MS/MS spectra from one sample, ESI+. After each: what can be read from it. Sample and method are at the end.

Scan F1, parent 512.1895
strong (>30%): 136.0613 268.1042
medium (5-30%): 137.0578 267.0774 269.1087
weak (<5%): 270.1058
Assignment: Formula candidates: C20H35NO12P+ 0.22; C25H31NNaO9+ 0.13. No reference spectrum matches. RT = 2.2 min

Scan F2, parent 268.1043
strong (>30%): 119.0346 136.0619 [C5H6N5+ protonated adenine]
medium (5-30%): 137.0539 [C3H9N2O4+]
weak (<5%): 94.0362 109.0510 268.1054 [C10H14N5O4+ precursor]
Assignment: [M+H]+ of C10H13N5O4, probably Adenosine, Nc1ncnc2c1ncn2C1OC(CO)C(O)C1O. RT = 2.6 min.
Chance of each structure for C10H13N5O4 [M+H]+: 0.83 Adenosine, Nc1ncnc2c1ncn2C1OC(CO)C(O)C1O; 0.17 none of these

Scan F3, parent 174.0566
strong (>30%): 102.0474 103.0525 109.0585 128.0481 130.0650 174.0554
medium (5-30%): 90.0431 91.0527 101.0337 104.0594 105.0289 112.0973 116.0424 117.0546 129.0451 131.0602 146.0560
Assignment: Losses from the precursor: CO2 to 130.0650. Formula candidates: C10H8NO2+ 0.74. The first would be C10H7NO2 as [M+H]+. Assuming C10H8NO2+: fragment formulas: 130.0650 C9H8N+, 128.0481 C9H6N+, 103.0525 C8H7+, 91.0527 C7H7+. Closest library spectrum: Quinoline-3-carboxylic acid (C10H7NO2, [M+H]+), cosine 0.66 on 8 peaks; too weak to name it. RT = 2.7 min

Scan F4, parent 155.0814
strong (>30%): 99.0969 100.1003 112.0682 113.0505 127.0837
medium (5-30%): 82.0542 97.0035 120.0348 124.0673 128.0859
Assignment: Ion formula probably C7H11N2O2+. This scan alone may not settle the call. Some main peaks are unassigned, so the spectrum may be mixed. RT = 3.0 min

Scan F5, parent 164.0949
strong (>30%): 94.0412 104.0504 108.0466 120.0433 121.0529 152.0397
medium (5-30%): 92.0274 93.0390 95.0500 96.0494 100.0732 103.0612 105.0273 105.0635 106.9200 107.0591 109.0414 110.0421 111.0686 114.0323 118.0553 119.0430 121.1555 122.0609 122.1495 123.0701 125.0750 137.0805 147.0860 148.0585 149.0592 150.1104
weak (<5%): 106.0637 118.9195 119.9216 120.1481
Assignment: No formula scored well. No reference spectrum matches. RT = 3.0 min

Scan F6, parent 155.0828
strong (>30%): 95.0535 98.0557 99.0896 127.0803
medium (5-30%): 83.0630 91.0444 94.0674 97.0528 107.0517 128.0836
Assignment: Ion formula probably C7H11N2O2+. This scan alone may not settle the call. Some main peaks are unassigned, so the spectrum may be mixed. RT = 3.2 min

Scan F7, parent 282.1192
strong (>30%): 136.0618 [C5H6N5+]
medium (5-30%): 95.0541 101.0541 109.0727 119.0366 121.0550 124.0581 137.0617 150.0758 152.0613 264.1101 [C11H14N5O3+ (loss of H2O)] 265.1098 266.1223 280.1085 282.1207 [C11H16N5O4+ precursor]
weak (<5%): 92.0199 94.0517 97.0467 108.0600 111.1022 115.0785 120.0325 122.0570 125.0433 126.0721 128.0761 132.8499 138.0492 262.0856
Assignment: Ion formula probably C11H16N5O4+. RT = 3.2 min

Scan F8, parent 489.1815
strong (>30%): 125.0705 [C6H9N2O+] 181.0995
medium (5-30%): 126.0725 153.1023 [C8H13N2O+] 182.1048 245.0956
weak (<5%): 114.0527
Assignment: Ion formula probably C20H33N4O6S2+. RT = 3.7 min.
Chance of each structure for C10H16N2O3S [2M+H]+: 0.30 Cyclo(L-Pro-OMet), C[S+]([O-])CCC1NC(=O)C2CCCN2C1=O; 0.70 none of these

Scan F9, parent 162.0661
strong (>30%): 120.0539 [C6H6N3+ (loss of C2H2O)]
medium (5-30%): 91.0501 92.0418 93.0430 [C5H5N2+ (loss of C3H3NO)] 103.0298 105.0666 106.0568 107.0468 117.0530 118.0553 119.0624 121.0535
weak (<5%): 108.0788 132.0808 162.0660 [C8H8N3O+ precursor]
Assignment: Ion formula probably C8H8N3O+. This spectrum alone may not be enough to confirm it. RT = 4.0 min

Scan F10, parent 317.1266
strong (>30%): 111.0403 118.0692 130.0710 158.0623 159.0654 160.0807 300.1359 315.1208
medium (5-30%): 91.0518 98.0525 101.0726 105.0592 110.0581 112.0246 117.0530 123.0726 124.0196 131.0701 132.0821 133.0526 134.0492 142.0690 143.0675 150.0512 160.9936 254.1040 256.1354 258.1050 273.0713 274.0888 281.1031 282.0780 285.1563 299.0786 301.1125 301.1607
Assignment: Losses from the precursor: 2 H2O to 281.1031. Small ions: 117.0530 C5H9O3+. No formula scored well. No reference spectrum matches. RT = 4.0 min

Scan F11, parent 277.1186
strong (>30%): 91.0490 [C2H7N2O2+] 107.0489 [C7H7O+] 261.0950
medium (5-30%): 92.0517 95.0409 103.0575 108.0561 109.0644 [C7H9O+] 110.0763 115.0629 120.0477 120.1002 121.0473 [C4H9O4+] 122.0785 123.0902 [C7H11N2+] 125.0669 127.0396 [C6H7O3+] 130.0634 [C9H8N+] 131.0731 133.0638 [C9H9O+] 136.0873 138.8671 143.0737 145.0871 146.0675 149.0402 164.1037 258.1169 272.1703 275.1481
weak (<5%): 106.8458 119.0393 134.0742 257.9703 258.9616 262.0944
Assignment: [M+H]+ of C14H16N2O4; a weak lead is cyclo(3-Hydroxy-Pro-Tyr), O=C1NC(Cc2ccc(O)cc2)C(=O)N2CC(O)CC12 or something close to it. This scan alone may not settle the call. RT = 4.2 min.
Chance of each structure for C14H16N2O4 [M+H]+: 0.35 cyclo(3-Hydroxy-Pro-Tyr), O=C1NC(Cc2ccc(O)cc2)C(=O)N2CC(O)CC12; 0.65 none of these

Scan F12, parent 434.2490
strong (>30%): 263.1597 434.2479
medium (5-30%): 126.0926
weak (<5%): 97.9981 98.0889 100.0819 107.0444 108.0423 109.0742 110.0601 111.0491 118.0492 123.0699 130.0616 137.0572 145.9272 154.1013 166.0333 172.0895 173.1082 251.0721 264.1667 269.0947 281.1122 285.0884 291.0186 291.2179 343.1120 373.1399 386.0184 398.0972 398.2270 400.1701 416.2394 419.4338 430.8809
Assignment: Losses from the precursor: H2O to 416.2394. Small ions: 126.0926 C7H12NO+. No formula scored well. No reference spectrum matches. RT = 4.2 min

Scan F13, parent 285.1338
strong (>30%): 110.0712 [C5H8N3+] 285.1334 [C15H17N4O2+ precursor]
medium (5-30%): 93.0418 103.0517 120.0783 [C8H10N+] 130.0641 [C9H8N+] 257.1389 [C14H17N4O+ (loss of CO)] 268.1072 [C15H14N3O2+ (loss of NH3)]
weak (<5%): 94.0447 96.0745 97.0402 [C4H5N2O+] 104.0670 108.0427 [C6H6NO+] 109.0798 111.0791 115.0551 [C9H7+] 116.0515 117.0703 119.0601 121.0459 122.0585 [C7H8NO+] 131.0646 135.0977 141.0715 142.0775 159.0669 255.1189 266.1071 267.1455 269.1029 [C14H13N4O2+ (loss of CH4)] 283.1490
Assignment: Ion formula probably C15H17N4O2+. RT = 4.3 min.
Chance of each structure: 0.30 Phe-his, NC(Cc1ccccc1)C(=O)NC(Cc1cnc[nH]1)C(=O)O as [M+H-H2O]+; 0.30 CYCLO(-HIS-PHE), O=C1NC(Cc2cnc[nH]2)C(=O)NC1Cc1ccccc1 as [M+H]+; 0.40 none of these

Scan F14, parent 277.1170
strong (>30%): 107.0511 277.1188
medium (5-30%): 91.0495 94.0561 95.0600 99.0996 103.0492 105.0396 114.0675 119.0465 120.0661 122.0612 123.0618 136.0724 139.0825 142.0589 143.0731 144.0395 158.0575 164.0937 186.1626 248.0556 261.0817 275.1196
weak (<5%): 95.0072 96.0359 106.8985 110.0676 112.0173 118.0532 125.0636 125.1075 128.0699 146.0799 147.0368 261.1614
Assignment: The ion is C14H17N2O4+. This scan alone may not settle the call. RT = 4.3 min

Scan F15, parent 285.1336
strong (>30%): 110.0701 [C5H8N3+] 285.1351 [C15H17N4O2+ precursor]
medium (5-30%): 93.0409 103.0529 [C8H7+] 111.0693 120.0795 [C8H10N+] 130.0646 [C9H8N+] 257.1399 [C14H17N4O+ (loss of CO)] 268.1076 [C15H14N3O2+ (loss of NH3)]
weak (<5%): 95.0562 107.0529 109.0726 115.0549 118.0669 121.0411 158.0607 [C10H8NO+] 258.1450 267.1258 [C15H15N4O+ (loss of H2O)] 269.1161
Assignment: Ion formula probably C15H17N4O2+. Likely class: Carboxylic acids and derivatives. RT = 4.4 min.
Chance of each structure: 0.30 Phe-his, NC(Cc1ccccc1)C(=O)NC(Cc1cnc[nH]1)C(=O)O as [M+H-H2O]+; 0.30 CYCLO(-HIS-PHE), O=C1NC(Cc2cnc[nH]2)C(=O)NC1Cc1ccccc1 as [M+H]+; 0.40 none of these

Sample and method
Organism or sample type: Bacteria (unidentified marine isolate)
Acquired on: micrOTOF-Q II
Study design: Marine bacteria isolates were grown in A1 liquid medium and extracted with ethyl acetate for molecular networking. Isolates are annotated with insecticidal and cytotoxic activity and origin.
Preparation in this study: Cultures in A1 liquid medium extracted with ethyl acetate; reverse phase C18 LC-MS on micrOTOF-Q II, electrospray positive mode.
Method: C18 reverse phase, ESI positive, micrOTOF-Q II
Medium: A1 liquid medium
Extract: ethyl acetate
Insecticidal activity class: C
Material: bacterial culture extract
Data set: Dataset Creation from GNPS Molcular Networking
Tags: Marine, Bacteria
Accession: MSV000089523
